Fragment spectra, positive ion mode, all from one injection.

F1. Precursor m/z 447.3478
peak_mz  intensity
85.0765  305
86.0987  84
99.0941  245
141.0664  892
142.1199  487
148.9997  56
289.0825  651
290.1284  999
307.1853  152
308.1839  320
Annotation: Composition C28H47O4+; not identified further. This scan alone may not settle the call. Much of the strong signal is not assigned to this ion. Observed at 26.9 min.

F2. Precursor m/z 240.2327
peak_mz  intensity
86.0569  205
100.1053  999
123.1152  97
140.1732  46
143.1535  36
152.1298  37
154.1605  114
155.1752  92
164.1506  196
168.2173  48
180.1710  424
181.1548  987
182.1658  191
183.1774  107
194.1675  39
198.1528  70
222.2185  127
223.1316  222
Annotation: Best ion formula, uncertain: C15H30NO+. This scan alone may not settle the call. Observed at 26.9 min.

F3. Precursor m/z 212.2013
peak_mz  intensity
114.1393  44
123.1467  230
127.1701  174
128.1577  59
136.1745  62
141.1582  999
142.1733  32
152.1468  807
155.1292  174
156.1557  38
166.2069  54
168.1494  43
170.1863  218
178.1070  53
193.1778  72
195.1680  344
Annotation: Best ion formula, uncertain: C13H26NO+. This scan alone may not settle the call. Observed at 26.9 min.

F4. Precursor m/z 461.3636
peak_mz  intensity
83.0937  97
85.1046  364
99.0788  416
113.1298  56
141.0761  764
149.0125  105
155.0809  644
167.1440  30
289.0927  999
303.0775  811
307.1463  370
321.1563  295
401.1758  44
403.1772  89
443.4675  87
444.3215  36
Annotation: Best ion formula, uncertain: C29H49O4+. This scan alone may not settle the call. Much of the strong signal is not assigned to this ion. Observed at 27.0 min.

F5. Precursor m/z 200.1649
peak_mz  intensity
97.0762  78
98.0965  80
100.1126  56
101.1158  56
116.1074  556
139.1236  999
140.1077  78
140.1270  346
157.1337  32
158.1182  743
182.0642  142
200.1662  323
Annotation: Best ion formula, uncertain: C11H22NO2+. This scan alone may not settle the call. Observed at 27.0 min.

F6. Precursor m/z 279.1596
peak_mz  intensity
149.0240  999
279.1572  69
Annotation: Likely formula C16H22O4 ([M+H]+, ion C16H23O4+). Confidence 0.78. Observed at 27.0 min.
Assigned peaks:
- 279.1572 C16H23O4+ (precursor)
- 149.0240 C8H5O3+
Chance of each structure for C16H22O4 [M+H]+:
- Dibutyl phthalate, CCCCOC(=O)c1ccccc1C(=O)OCCCC (0.30)
- Octyl hydrogen phthalate, CCCCCCCCOC(=O)c1ccccc1C(=O)O (0.07)
- Diisobutyl phthalate, CC(C)COC(=O)c1ccccc1C(=O)OCC(C)C (0.06)
- none of these (0.57)

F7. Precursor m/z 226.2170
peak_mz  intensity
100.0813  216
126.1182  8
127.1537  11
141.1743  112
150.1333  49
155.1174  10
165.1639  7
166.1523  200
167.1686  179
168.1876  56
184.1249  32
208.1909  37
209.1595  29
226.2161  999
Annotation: Best ion formula, uncertain: C14H28NO+. This scan alone may not settle the call. Observed at 27.0 min.

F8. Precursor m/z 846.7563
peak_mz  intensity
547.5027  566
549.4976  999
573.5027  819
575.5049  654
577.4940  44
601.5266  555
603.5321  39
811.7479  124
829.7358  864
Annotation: Best ion formula, uncertain: C53H100NO6+. This scan alone may not settle the call. Observed at 27.1 min.

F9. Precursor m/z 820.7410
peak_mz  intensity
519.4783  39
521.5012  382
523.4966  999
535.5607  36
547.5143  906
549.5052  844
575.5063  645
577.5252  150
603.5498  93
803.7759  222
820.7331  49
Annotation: Composition C51H98NO6+; not identified further. This scan alone may not settle the call. Observed at 27.1 min.

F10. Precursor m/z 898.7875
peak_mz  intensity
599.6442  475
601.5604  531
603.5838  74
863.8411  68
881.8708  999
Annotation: Best ion formula, uncertain: C57H104NO6+. Observed at 27.2 min.

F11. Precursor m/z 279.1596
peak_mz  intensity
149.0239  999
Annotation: Likely formula C16H22O4 ([M+H]+, ion C16H23O4+). Confidence 0.78. Observed at 27.2 min.
Assigned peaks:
- 149.0239 C8H5O3+
Chance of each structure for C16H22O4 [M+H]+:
- Dibutyl phthalate, CCCCOC(=O)c1ccccc1C(=O)OCCCC (0.30)
- Octyl hydrogen phthalate, CCCCCCCCOC(=O)c1ccccc1C(=O)O (0.07)
- Diisobutyl phthalate, CC(C)COC(=O)c1ccccc1C(=O)OCC(C)C (0.07)
- none of these (0.56)

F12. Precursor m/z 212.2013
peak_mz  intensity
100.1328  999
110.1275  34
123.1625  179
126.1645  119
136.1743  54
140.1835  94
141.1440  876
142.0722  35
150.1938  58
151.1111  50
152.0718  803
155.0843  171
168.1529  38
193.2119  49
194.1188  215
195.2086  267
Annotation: Best ion formula, uncertain: C13H26NO+. Observed at 27.3 min.

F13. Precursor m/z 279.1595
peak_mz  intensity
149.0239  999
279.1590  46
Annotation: Tentatively Dibutyl phthalate, CCCCOC(=O)c1ccccc1C(=O)OCCCC or a related isomer (C16H22O4, [M+H]+). Likely class: Benzene and substituted derivatives. Confidence 0.52. Observed at 27.4 min.
Assigned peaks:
- 279.1590 C16H23O4+ (precursor)
- 149.0239 C8H5O3+
Chance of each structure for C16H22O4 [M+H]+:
- Dibutyl phthalate, CCCCOC(=O)c1ccccc1C(=O)OCCCC (0.52)
- Diisobutyl phthalate, CC(C)COC(=O)c1ccccc1C(=O)OCC(C)C (0.06)
- Octyl hydrogen phthalate, CCCCCCCCOC(=O)c1ccccc1C(=O)O (0.05)
- none of these (0.37)

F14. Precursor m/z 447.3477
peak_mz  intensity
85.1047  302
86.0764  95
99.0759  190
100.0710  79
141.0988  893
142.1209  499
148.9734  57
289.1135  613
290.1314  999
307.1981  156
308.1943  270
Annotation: Best ion formula, uncertain: C28H47O4+. This scan alone may not settle the call. Much of the strong signal is not assigned to this ion. Observed at 27.4 min.

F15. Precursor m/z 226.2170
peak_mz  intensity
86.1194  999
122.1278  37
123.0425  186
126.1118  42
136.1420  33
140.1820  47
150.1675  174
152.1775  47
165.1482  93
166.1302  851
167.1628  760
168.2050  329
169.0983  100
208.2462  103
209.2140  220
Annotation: Best ion formula, uncertain: C14H28NO+. This scan alone may not settle the call. Observed at 27.4 min.

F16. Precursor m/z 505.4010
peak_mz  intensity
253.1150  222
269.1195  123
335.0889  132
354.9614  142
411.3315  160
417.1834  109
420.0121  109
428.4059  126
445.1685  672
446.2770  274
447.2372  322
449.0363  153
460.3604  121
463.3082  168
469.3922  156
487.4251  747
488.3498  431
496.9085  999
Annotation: Best ion formula, uncertain: C30H53N2O4+. This scan alone may not settle the call. Observed at 27.5 min.

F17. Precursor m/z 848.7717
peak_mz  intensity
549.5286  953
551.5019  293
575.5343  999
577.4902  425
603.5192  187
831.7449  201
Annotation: Composition C53H102NO6+; not identified further. This scan alone may not settle the call. Observed at 27.5 min.

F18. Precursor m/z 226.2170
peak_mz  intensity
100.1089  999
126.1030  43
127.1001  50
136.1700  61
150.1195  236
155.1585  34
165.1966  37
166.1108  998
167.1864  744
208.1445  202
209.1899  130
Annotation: Best ion formula, uncertain: C14H28NO+. This scan alone may not settle the call. Observed at 27.6 min.

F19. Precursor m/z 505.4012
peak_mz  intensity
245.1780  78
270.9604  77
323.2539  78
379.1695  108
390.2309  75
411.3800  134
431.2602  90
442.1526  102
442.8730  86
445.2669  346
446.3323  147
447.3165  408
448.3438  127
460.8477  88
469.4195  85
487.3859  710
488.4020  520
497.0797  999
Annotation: Best ion formula, uncertain: C30H53N2O4+. Observed at 27.7 min.

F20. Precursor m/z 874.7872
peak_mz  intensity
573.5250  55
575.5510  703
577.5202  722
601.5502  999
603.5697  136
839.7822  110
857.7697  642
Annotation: Composition C55H104NO6+; not identified further. Observed at 27.7 min.

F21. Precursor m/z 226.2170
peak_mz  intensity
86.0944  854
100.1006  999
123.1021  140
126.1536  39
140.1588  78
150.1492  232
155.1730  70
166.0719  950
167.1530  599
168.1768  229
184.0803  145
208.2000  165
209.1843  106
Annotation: Best ion formula, uncertain: C14H28NO+. This scan alone may not settle the call. Observed at 27.8 min.

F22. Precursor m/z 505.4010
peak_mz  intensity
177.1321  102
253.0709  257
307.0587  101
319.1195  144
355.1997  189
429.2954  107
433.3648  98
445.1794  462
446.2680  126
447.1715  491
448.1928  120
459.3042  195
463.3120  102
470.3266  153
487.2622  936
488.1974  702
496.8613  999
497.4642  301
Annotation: Best ion formula, uncertain: C30H53N2O4+. This scan alone may not settle the call. Observed at 27.8 min.

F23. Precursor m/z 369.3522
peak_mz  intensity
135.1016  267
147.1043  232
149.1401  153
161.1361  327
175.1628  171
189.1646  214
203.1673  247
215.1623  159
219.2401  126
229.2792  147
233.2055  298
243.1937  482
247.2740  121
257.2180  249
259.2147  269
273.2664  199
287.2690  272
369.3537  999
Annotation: Composition C27H45+; not identified further. This scan alone may not settle the call. Much of the strong signal is not assigned to this ion. Observed at 27.8 min.

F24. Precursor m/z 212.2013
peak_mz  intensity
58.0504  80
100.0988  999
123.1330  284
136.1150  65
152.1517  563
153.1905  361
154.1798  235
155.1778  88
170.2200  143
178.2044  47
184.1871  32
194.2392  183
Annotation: Best ion formula, uncertain: C13H26NO+. Observed at 27.9 min.

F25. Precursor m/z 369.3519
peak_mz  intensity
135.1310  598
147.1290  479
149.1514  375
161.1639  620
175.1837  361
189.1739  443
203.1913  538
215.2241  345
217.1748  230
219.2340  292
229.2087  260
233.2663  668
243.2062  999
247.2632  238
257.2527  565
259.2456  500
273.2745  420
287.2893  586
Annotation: Best ion formula, uncertain: C27H45+. This scan alone may not settle the call. Much of the strong signal is not assigned to this ion. Observed at 28.0 min.

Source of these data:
MS platform: LTQ Velos ETD
Study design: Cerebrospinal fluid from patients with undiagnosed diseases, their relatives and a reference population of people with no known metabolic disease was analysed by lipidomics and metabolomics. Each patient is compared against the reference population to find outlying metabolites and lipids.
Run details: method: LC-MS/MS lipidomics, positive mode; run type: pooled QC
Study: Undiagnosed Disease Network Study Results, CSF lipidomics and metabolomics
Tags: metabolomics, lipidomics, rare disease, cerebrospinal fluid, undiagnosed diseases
